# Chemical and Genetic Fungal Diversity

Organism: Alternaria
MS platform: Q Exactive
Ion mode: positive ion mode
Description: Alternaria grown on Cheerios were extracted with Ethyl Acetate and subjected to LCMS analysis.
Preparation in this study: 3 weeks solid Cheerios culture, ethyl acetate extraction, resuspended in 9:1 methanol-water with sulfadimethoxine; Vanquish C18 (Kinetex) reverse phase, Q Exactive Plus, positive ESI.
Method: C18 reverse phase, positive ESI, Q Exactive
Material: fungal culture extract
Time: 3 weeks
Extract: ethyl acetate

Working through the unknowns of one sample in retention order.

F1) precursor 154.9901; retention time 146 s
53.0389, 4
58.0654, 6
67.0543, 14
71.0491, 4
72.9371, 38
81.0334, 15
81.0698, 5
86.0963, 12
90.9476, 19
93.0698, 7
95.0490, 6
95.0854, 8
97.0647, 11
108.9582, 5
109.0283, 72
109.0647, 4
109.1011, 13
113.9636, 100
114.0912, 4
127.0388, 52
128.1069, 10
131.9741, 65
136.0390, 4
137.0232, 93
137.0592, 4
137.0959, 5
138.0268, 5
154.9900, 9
Reads as iron adduct ion (FeC4H7N2O+).

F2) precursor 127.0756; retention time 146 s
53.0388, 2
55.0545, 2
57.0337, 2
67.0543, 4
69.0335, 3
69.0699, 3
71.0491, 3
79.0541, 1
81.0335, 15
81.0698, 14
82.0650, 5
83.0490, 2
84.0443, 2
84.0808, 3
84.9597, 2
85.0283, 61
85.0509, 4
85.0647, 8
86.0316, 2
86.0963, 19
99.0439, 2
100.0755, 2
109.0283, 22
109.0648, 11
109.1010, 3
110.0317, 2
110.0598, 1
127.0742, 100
Neutral losses: H2O to 109.0648, C3H6 to 85.0283, CH2O2 to 81.0698, C2H6O to 81.0335. Small ions: 109.0648 C7H9O+, 85.0647 C5H9O+, 85.0283 C4H5O2+, 82.0650 C5H8N+, 81.0698 C6H9+, 81.0335 C5H5O+, 71.0491 C4H7O+, 69.0335 C4H5O+, 67.0543 C5H7+.

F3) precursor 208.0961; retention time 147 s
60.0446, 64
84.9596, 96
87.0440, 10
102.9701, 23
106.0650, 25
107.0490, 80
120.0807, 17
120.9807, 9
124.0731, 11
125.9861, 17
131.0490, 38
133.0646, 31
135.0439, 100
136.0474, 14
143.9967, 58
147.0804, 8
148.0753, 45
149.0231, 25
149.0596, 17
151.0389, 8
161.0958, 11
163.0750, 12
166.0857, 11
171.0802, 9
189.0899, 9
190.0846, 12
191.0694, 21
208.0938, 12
[M+H]+ of C11H13NO3; best candidate, uncertain: 3-acetamido-3-phenylpropanoic acid, CC(=O)NC(CC(=O)O)c1ccccc1.
Peak formulas, by exact mass: 60.0446 = C2H6NO+; 87.0440 = C4H7O2+; 106.0650 = C7H8N+; 107.0490 = C7H7O+; 120.0807 = C8H10N+ loss of C3H4O3; 131.0490 = C9H7O+ loss of C2H7NO2; 133.0646 = C9H9O+ loss of C2H5NO2; 135.0439 = C8H7O2+ loss of C3H7NO; 147.0804 = C10H11O+ loss of CH3NO2; 148.0753 = C9H10NO+ loss of C2H4O2; 149.0231 = C8H5O3+ loss of C3H9N; 149.0596 = C9H9O2+ loss of C2H5NO; 151.0389 = C8H7O3+ loss of C3H7N; 163.0750 = C10H11O2+ loss of CH3NO; 166.0857 = C9H12NO2+ loss of C2H2O; 191.0694 = C11H11O3+ loss of NH3
Ranked candidates for C11H13NO3 [M+H]+: 3-acetamido-3-phenylpropanoic acid, CC(=O)NC(CC(=O)O)c1ccccc1 0.56; other 0.44

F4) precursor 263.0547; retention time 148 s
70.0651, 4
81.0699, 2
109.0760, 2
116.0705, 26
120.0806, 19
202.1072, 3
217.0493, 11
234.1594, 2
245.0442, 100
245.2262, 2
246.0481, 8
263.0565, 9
Neutral losses: H2O to 245.0442, CH2O2 to 217.0493. Small ions: 116.0705 C5H10NO2+.

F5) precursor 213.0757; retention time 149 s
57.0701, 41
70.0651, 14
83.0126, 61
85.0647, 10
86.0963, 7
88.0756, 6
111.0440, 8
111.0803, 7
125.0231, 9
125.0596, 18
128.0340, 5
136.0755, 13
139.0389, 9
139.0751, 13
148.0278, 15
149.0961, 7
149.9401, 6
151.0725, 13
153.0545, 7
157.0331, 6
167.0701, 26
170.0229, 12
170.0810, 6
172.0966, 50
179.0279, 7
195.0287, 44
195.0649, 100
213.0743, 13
Neutral losses: H2O to 195.0649, CH2O2 to 167.0701, C2H2O3 to 139.0751. Small ions: 167.0701 C9H11O3+, 153.0545 C8H9O3+, 139.0751 C8H11O2+, 139.0389 C7H7O3+, 136.0755 C8H10NO+, 125.0596 C7H9O2+, 125.0231 C6H5O3+, 111.0803 C7H11O+, 111.0440 C6H7O2+, 85.0647 C5H9O+, 83.0126 C4H3O2+, 70.0651 C4H8N+, 57.0701 C4H9+.

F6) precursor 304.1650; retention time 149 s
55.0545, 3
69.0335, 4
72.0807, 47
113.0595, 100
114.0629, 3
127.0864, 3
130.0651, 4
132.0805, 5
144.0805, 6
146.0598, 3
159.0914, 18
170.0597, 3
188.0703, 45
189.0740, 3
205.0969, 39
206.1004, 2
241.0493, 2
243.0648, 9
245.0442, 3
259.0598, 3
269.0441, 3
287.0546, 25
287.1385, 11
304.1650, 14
Likely Val-trp, CC(C)C(N)C(=O)NC(Cc1c[nH]c2ccccc12)C(=O)O or a close isomer (C16H21N3O3, [M+H]+). Likely class: Carboxylic acids and derivatives.
Peak formulas, by exact mass: 72.0807 = C4H10N+; 113.0595 = C6H9O2+; 132.0805 = C9H10N+; 144.0805 = C10H10N+; 159.0914 = C10H11N2+; 188.0703 = C11H10NO2+; 205.0969 = C11H13N2O2+ loss of C5H9NO; 287.1385 = C16H19N2O3+ loss of NH3; 304.1650 = precursor
Ranked candidates for C16H21N3O3 [M+H]+: Val-trp, CC(C)C(N)C(=O)NC(Cc1c[nH]c2ccccc12)C(=O)O 0.79; 2-(2-aminopentanoylamino)-3-(1H-indol-3-yl)propanoic acid, CCCC(N)C(=O)NC(Cc1c[nH]c2ccccc12)C(=O)O 0.04; other 0.17

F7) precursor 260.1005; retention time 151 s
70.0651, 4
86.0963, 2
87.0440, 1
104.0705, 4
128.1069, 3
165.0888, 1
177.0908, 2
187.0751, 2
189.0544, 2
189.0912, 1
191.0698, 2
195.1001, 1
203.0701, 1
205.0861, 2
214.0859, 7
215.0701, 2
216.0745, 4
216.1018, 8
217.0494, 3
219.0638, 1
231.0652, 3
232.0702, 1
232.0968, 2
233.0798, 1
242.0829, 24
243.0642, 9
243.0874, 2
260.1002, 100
Best ion formula, uncertain: C11H15N3NaO3+. Another ion of the same compound would help confirm this.

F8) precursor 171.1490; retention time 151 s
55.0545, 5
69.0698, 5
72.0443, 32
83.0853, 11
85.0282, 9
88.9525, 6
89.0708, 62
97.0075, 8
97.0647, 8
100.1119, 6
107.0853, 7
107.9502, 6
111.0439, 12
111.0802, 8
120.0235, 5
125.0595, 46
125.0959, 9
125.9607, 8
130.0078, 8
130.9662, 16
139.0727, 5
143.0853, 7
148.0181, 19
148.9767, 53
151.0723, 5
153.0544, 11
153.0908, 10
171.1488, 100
Best ion formula, uncertain: C9H19N2O+.

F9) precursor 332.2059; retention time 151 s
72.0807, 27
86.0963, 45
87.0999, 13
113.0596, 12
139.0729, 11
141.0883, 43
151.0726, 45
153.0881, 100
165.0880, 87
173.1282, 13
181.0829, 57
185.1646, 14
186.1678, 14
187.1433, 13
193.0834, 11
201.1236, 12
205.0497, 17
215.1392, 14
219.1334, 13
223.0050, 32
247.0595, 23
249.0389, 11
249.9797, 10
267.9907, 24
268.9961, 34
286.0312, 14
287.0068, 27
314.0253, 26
Best ion formula, uncertain: C16H30NO6+. A better scan would help confirm this. Some main peaks are unassigned, so the spectrum may be mixed.

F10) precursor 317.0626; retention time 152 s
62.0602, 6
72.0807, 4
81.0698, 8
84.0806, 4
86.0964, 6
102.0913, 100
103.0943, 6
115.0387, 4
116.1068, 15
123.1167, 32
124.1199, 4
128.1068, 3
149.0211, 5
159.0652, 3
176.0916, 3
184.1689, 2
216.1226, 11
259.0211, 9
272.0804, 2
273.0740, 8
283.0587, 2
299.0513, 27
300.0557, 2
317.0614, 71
The ion is C14H14NaO7+. Another ion of the same compound would help confirm this.

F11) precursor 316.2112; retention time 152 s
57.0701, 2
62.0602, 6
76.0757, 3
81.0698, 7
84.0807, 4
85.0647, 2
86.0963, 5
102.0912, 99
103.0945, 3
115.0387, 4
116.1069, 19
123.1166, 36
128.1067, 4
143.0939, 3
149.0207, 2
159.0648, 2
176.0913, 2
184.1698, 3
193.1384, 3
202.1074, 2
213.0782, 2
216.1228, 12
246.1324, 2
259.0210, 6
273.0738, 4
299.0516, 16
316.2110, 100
[M+H]+ of C16H29NO5; a weak lead is COC(=O)CCC(=O)OCCN1C(C)(C)CC(O)CC1(C)C or something close to it.
Peak formulas, by exact mass: 62.0602 = C2H8NO+; 81.0698 = C6H9+; 84.0807 = C5H10N+; 86.0963 = C5H12N+; 102.0912 = C5H12NO+; 115.0387 = C5H7O3+; 116.1069 = C6H14NO+; 123.1166 = C9H15+; 128.1067 = C7H14NO+; 216.1228 = C10H18NO4+; 316.2110 = precursor
Ranked candidates for C16H29NO5 [M+H]+: COC(=O)CCC(=O)OCCN1C(C)(C)CC(O)CC1(C)C 0.20; C=C(CC(=O)OC)OOCCN1C(C)(C)CC(O)CC1(C)C 0.06; COC(=O)CCC(=O)OCCN1C(C)(C)CCC(O)C1(C)C 0.05; COC(=O)CCC(=O)OC1CC(C)(C)N(CCO)C(C)(C)C1 (in silico) 0.03; other 0.66

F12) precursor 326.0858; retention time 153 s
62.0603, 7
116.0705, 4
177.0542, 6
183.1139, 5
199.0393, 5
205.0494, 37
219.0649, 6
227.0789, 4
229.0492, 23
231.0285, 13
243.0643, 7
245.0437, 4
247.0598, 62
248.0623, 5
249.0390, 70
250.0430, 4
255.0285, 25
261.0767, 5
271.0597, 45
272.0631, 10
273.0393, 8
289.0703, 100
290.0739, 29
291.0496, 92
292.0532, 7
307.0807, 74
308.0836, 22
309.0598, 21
C14H16NO8+; most likely C14H12O8 as [M+NH4]+. No structure assigned.
Peak formulas, by exact mass: 177.0542 = C10H9O3+; 199.0393 = C12H7O3+; 205.0494 = C11H9O4+; 219.0649 = C12H11O4+; 229.0492 = C13H9O4+ loss of CH7NO4; 231.0285 = C12H7O5+ loss of C2H9NO3; 245.0437 = C13H9O5+ loss of CH7NO3; 247.0598 = C13H11O5+ loss of CH5NO3; 249.0390 = C12H9O6+ loss of C2H7NO2; 273.0393 = C14H9O6+ loss of 2 H2O + NH3; 291.0496 = C14H11O7+ loss of H2O + NH3; 309.0598 = C14H13O8+ loss of NH3

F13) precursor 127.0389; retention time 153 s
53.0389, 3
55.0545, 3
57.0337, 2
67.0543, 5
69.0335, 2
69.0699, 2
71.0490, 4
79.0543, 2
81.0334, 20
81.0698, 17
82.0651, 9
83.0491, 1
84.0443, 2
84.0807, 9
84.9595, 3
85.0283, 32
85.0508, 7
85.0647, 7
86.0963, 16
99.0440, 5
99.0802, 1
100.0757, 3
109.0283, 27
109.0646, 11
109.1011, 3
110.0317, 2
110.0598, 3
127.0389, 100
Neutral losses: H2O to 109.0283, CO to 99.0440, C2H2O to 85.0283, CH2O2 to 81.0334. Small ions: 109.0283 C6H5O2+, 99.0440 C5H7O2+, 85.0283 C4H5O2+, 81.0334 C5H5O+, 79.0543 C6H7+, 71.0490 C4H7O+, 69.0335 C4H5O+, 67.0543 C5H7+, 57.0337 C3H5O+, 55.0545 C4H7+, 53.0389 C4H5+.

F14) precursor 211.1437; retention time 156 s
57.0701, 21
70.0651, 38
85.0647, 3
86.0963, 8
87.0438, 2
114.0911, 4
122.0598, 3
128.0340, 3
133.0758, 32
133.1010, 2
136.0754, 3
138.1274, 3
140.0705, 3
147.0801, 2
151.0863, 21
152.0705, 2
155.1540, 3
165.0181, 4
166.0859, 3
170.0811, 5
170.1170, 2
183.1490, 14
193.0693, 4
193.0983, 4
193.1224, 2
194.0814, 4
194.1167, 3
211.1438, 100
[M+H]+ of C11H18N2O2; a weak lead is Cyclo(proline-leucine), CC(C)CC1NC(=O)C2CCCN2C1=O or something close to it.
Peak formulas, by exact mass: 57.0701 = C4H9+; 70.0651 = C4H8N+; 85.0647 = C5H9O+; 86.0963 = C5H12N+; 87.0438 = C4H7O2+; 114.0911 = C6H12NO+ loss of C5H7NO; 122.0598 = C7H8NO+ loss of C4H11NO; 133.0758 = C8H9N2+ loss of C3H10O2; 133.1010 = C10H13+ loss of CH6N2O2; 136.0754 = C8H10NO+ loss of C3H9NO; 138.1274 = C9H16N+ loss of C2H3NO2; 140.0705 = C7H10NO2+ loss of C4H9N; 147.0801 = C10H11O+ loss of CH8N2O; 151.0863 = C8H11N2O+ loss of C3H8O; 152.0705 = C8H10NO2+ loss of C3H9N; 155.1540 = C9H19N2+ loss of C2O2; 166.0859 = C9H12NO2+ loss of C2H7N; 170.1170 = C9H16NO2+ loss of C2H3N; 183.1490 = C10H19N2O+ loss of CO; 194.1167 = C11H16NO2+ loss of NH3; 211.1438 = precursor
Ranked candidates for C11H18N2O2 [M+H]+: Cyclo(proline-leucine), CC(C)CC1NC(=O)C2CCCN2C1=O 0.38; other 0.62

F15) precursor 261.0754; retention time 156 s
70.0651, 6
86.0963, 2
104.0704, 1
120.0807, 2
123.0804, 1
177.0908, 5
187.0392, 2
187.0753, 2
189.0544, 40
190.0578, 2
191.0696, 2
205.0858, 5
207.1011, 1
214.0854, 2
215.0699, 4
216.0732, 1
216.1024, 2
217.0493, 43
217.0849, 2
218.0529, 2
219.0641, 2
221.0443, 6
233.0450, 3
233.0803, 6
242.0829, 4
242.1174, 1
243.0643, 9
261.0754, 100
Neutral losses: H2O to 243.0643, CO to 233.0803. Small ions: 86.0963 C5H12N+, 70.0651 C4H8N+.
